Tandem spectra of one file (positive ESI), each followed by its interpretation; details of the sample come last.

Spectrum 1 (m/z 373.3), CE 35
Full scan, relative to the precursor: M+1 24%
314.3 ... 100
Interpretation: Tentative composition C22H37N4O+. This scan alone may not settle the call. RT 17.3 min.

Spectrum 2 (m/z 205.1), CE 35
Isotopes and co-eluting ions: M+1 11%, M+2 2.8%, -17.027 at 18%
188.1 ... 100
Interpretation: Composition C11H13N2O2+; not identified further. This scan alone may not settle the call. RT 17.4 min.

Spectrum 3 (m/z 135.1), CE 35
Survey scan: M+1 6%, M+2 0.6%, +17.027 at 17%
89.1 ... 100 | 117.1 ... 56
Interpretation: Tentative composition C6H15O3+. RT 17.4 min.

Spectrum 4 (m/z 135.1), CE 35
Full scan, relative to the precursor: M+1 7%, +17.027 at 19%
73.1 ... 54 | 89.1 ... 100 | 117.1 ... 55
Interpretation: Tentative composition C6H15O3+. This scan alone may not settle the call. RT 17.5 min.

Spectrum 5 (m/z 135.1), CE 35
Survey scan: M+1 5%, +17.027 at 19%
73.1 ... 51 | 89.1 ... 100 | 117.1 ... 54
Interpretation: Tentative composition C6H15O3+. This scan alone may not settle the call. RT 17.6 min.

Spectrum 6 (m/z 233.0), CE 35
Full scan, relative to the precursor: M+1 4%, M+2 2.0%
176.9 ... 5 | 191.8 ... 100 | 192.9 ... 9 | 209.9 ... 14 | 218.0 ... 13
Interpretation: Reads as inorganic or metal-containing ion. Estimated probability 0.65. RT 17.9 min.

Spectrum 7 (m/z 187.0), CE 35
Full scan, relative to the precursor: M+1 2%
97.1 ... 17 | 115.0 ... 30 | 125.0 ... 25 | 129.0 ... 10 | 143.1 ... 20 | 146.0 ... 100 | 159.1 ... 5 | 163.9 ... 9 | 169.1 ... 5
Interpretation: Reads as inorganic or metal-containing ion. This scan alone may not settle the call. Estimated probability 0.78. RT 18.3 min.

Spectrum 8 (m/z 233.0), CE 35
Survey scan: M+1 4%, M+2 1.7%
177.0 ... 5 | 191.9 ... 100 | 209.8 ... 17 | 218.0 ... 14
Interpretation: Reads as inorganic or metal-containing ion. Estimated probability 0.80. RT 18.6 min.

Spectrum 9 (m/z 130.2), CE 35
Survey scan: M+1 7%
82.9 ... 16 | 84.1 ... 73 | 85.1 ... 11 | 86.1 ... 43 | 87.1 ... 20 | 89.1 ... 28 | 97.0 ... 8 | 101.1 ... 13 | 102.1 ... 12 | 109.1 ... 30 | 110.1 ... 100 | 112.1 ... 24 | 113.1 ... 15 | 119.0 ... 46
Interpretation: Tentative composition C8H20N+. RT 18.9 min.

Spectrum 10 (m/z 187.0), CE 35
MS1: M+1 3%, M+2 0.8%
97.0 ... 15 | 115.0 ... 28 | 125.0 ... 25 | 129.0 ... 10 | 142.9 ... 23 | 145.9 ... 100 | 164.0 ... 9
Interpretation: Reads as inorganic or metal-containing ion. Estimated probability 0.65. RT 19.0 min.

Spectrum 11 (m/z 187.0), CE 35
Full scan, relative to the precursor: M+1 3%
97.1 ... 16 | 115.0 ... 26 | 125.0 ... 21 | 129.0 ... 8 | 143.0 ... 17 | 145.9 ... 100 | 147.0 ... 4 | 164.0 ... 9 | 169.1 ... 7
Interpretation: Reads as inorganic or metal-containing ion. This scan alone may not settle the call. Estimated probability 0.78. RT 19.4 min.

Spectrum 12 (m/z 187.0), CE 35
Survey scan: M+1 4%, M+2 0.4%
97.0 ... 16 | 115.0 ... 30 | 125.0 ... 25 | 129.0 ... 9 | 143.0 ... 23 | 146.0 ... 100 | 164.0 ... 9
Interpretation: Reads as inorganic or metal-containing ion. This scan alone may not settle the call. Estimated probability 0.78. RT 20.0 min.

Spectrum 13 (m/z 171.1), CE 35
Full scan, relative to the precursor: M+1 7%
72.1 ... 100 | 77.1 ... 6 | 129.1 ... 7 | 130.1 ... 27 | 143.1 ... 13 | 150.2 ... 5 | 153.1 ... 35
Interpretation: Tentative composition C9H19N2O+. This scan alone may not settle the call. RT 21.0 min.

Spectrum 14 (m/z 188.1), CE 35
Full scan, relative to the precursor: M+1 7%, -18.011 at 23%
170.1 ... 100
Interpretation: Tentative composition C9H18NO3+. This scan alone may not settle the call. RT 21.8 min.

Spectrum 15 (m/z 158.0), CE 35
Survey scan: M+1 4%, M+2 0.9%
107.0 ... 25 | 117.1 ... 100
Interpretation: Reads as inorganic or metal-containing ion. This scan alone may not settle the call. Estimated probability 0.78. RT 22.8 min.

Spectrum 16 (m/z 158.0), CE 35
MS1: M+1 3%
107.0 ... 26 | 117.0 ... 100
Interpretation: Reads as inorganic or metal-containing ion. This scan alone may not settle the call. Estimated probability 0.78. RT 22.9 min.

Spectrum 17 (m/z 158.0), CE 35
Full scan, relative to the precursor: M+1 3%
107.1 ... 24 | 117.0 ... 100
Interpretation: Reads as inorganic or metal-containing ion. Estimated probability 0.80. RT 23.0 min.

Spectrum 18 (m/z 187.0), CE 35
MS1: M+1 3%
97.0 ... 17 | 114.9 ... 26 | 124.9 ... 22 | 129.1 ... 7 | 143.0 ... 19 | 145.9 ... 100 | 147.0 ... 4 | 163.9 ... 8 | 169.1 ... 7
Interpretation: Reads as inorganic or metal-containing ion. This scan alone may not settle the call. Estimated probability 0.78. RT 23.3 min.

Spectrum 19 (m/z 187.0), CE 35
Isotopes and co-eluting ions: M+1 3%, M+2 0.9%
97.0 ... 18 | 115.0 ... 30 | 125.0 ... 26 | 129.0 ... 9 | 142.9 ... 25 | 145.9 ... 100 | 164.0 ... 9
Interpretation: Reads as inorganic or metal-containing ion. Estimated probability 0.65. RT 23.7 min.

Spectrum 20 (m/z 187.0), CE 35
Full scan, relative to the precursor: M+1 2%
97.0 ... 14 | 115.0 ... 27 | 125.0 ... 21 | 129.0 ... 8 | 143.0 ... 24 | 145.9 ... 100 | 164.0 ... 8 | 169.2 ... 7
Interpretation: Reads as inorganic or metal-containing ion. This scan alone may not settle the call. Estimated probability 0.78. RT 24.3 min.

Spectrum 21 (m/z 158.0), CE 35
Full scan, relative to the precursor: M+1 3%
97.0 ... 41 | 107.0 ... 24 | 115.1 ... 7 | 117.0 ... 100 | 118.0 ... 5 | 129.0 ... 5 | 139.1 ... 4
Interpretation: Reads as inorganic or metal-containing ion. This scan alone may not settle the call. Estimated probability 0.76. RT 24.4 min.

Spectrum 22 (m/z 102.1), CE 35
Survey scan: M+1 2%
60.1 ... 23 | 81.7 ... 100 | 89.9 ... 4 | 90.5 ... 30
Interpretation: Tentative composition C5H12NO+. This scan alone may not settle the call. RT 25.1 min.

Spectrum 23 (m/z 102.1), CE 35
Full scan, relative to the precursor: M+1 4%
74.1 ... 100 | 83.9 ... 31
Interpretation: Tentative composition C5H12NO+. This scan alone may not settle the call. RT 25.2 min.

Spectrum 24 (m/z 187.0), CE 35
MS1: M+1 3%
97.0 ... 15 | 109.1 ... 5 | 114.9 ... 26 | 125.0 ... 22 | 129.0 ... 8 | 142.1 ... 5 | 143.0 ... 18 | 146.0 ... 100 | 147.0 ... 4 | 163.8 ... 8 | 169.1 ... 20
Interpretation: Reads as inorganic or metal-containing ion. This scan alone may not settle the call. Estimated probability 0.78. RT 25.2 min.

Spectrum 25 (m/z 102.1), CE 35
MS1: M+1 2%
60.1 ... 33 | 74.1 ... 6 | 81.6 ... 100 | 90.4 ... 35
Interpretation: Tentative composition C5H12NO+. This scan alone may not settle the call. RT 25.2 min.

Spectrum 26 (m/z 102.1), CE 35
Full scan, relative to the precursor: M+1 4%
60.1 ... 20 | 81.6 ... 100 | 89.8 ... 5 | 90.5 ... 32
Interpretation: Tentative composition C5H12NO+. This scan alone may not settle the call. RT 25.2 min.

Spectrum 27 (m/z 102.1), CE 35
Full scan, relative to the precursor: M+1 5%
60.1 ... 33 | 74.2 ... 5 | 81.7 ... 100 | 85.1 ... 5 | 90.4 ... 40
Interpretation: Tentative composition C5H12NO+. This scan alone may not settle the call. RT 25.3 min.

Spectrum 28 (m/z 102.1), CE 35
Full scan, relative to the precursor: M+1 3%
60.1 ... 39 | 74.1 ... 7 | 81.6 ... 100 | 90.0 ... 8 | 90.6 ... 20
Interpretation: Tentative composition C5H12NO+. This scan alone may not settle the call. RT 25.4 min.

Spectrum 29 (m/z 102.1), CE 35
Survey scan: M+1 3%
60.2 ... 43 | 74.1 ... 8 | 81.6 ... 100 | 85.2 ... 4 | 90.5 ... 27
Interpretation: Tentative composition C5H12NO+. This scan alone may not settle the call. RT 25.5 min.

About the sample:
Listed for the study as a whole: Physcomitrium patens, blank sample
Instrument: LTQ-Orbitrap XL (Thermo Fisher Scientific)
This injection: tissue: gametophore; organism: Physcomitrium patens; treatment: 18O treatment; strain: Gransden
Dataset: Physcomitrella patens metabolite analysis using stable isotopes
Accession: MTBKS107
